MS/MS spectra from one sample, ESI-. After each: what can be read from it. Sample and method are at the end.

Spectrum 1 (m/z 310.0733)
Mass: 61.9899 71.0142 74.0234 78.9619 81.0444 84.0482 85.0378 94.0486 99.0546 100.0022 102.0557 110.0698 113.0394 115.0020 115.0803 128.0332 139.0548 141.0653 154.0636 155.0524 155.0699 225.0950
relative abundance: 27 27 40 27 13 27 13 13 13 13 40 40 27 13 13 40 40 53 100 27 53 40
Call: Small ions: 113.0394 C9H5-, 102.0557 C4H8NO2-, 74.0234 C2H4NO2-, 71.0142 C3H3O2-. Possible markers: 74.0234 (glycinate). tR 419 s.

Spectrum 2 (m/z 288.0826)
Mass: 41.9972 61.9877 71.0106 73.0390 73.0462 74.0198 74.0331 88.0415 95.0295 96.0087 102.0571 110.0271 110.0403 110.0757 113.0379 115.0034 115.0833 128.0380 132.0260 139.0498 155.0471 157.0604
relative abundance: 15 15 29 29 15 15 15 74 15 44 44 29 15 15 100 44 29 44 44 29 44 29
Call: Small ions: 115.0034 C4H3O4-, 102.0571 C4H8NO2-, 96.0087 C4H2NO2-, 88.0415 C3H6NO2-. tR 418 s.

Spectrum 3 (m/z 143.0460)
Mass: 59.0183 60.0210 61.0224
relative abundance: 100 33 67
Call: Tentative composition C5H7N2O3-. Some main peaks are unassigned, so the spectrum may be mixed. tR 416 s.

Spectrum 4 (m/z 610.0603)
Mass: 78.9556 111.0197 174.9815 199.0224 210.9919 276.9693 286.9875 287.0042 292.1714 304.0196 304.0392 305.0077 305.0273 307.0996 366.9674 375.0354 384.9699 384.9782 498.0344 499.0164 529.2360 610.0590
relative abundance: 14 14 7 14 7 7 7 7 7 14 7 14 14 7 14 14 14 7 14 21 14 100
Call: Tentative composition C18H22N5O15P2-. Confidence 0.61. tR 416 s.
Possible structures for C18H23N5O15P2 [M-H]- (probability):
- Nc1ccn(C2OC3COP(=O)(O)OC4C(COP(=O)(O)OC3C2O)OC(n2ccc(=O)[nH]c2=O)C4O)c(=O)n1: 20%
- Nc1ccn(C2OC(COP(=O)(O)OC3C(COP(=O)=O)OC(n4ccc(=O)[nH]c4=O)C3O)C(O)C2O)c(=O)n1: 13%
- none of these: 67%

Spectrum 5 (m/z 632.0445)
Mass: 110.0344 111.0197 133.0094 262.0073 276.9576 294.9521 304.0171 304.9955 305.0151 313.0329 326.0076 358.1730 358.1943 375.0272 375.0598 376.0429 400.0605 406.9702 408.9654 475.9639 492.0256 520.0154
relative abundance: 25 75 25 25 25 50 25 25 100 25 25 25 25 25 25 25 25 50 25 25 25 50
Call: Tentative composition C18H21N5NaO15P2-. Another ion of the same compound would help confirm this. Confidence 0.75. tR 417 s.

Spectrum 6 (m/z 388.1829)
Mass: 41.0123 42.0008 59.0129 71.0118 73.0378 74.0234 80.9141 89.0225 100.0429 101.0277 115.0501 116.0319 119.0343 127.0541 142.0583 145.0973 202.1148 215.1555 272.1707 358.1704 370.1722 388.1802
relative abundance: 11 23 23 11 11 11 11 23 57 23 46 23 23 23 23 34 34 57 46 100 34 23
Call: Losses from the precursor: H2O to 370.1722, CH2O to 358.1704. Small ions: 145.0973 C6H13N2O2-, 115.0501 C4H7N2O2-, 74.0234 C2H4NO2-, 59.0129 C2H3O2-. tR 417 s.

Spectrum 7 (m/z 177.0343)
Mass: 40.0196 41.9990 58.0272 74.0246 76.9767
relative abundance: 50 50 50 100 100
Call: Fragments: 74.0246 C2H4NO2-, 41.9990 CNO-, 40.0196 C2H2N-. Ion C5H9N2O3S-, likely [M-H]- of C5H10N2O3S; structure open. Likely class: Carboxylic acids and derivatives. Confidence 0.76. tR 416 s.
Possible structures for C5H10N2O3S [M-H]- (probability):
- Cys-gly, NC(CS)C(=O)NCC(=O)O: 41%
- none of these: 59%

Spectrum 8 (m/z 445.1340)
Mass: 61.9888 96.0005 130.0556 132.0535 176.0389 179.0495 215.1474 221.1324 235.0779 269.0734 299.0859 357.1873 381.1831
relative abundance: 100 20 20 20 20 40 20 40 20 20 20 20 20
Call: Ranked ion formulas (unconfirmed): C24H21N4O3S- (score 0.10, explains 87%). tR 419 s.

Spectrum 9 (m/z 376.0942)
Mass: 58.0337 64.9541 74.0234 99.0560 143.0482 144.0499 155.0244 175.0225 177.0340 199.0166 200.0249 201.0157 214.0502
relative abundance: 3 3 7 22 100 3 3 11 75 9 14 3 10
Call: Small ions: 99.0560 C4H7N2O-, 74.0234 C2H4NO2-. tR 415 s.

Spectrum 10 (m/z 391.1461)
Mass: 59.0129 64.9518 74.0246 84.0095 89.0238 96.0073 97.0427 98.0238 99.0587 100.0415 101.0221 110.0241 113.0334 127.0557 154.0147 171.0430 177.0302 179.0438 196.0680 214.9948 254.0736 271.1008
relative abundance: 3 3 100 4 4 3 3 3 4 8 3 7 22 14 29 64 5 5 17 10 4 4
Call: Small ions: 154.0147 C6H4NO4-, 127.0557 C10H7-, 100.0415 C4H6NO2-, 74.0246 C2H4NO2-. Possible markers: 74.0246 (glycinate). tR 416 s.

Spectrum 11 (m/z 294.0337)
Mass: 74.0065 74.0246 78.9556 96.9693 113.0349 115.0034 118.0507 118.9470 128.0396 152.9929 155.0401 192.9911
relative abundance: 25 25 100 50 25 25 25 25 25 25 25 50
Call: Tentative composition C7H14NNaO8P-. Another ion of the same compound would help confirm this. Confidence 0.57. tR 418 s.

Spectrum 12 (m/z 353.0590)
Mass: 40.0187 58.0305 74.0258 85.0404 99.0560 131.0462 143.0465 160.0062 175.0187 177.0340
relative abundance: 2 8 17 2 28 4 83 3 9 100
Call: Assigned ions: 177.0340 C5H9N2O3S-, 143.0465 C5H7N2O3-. Tentatively Cys-Gly disulfide, NC(CSSCC(N)C(=O)NCC(=O)O)C(=O)NCC(=O)O or a related isomer (C10H18N4O6S2, [M-H]-). Confidence 0.68. tR 415 s.
Possible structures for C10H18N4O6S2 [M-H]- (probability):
- Cys-Gly disulfide, NC(CSSCC(N)C(=O)NCC(=O)O)C(=O)NCC(=O)O: 68%
- none of these: 32%

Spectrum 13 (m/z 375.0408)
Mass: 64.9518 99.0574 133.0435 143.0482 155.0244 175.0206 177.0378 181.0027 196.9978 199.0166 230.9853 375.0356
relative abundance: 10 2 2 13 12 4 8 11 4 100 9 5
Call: Tentatively Cys-Gly disulfide, NC(CSSCC(N)C(=O)NCC(=O)O)C(=O)NCC(=O)O or a related isomer (C10H18N4O6S2, [M+Na-2H]-). Likely class: Carboxylic acids and derivatives. Another ion of the same compound would help confirm this. Confidence 0.62. tR 415 s.

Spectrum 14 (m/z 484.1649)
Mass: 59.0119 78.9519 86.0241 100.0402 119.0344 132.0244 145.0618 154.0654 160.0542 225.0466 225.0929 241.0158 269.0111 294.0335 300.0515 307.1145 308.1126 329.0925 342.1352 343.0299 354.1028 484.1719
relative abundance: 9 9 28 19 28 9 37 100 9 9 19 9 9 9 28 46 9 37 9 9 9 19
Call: Small ions: 100.0402 C4H6NO2-, 86.0241 C3H4NO2-. tR 419 s.

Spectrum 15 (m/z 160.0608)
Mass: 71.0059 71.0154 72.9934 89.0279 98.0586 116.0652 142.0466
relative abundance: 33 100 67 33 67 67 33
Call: The ion is C6H10NO4-. Some main peaks are unassigned, so the spectrum may be mixed. tR 415 s.

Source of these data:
Source: Homo sapiens
Mass spectrometer: ABI Sciex 6600 TripleTOF
Preparation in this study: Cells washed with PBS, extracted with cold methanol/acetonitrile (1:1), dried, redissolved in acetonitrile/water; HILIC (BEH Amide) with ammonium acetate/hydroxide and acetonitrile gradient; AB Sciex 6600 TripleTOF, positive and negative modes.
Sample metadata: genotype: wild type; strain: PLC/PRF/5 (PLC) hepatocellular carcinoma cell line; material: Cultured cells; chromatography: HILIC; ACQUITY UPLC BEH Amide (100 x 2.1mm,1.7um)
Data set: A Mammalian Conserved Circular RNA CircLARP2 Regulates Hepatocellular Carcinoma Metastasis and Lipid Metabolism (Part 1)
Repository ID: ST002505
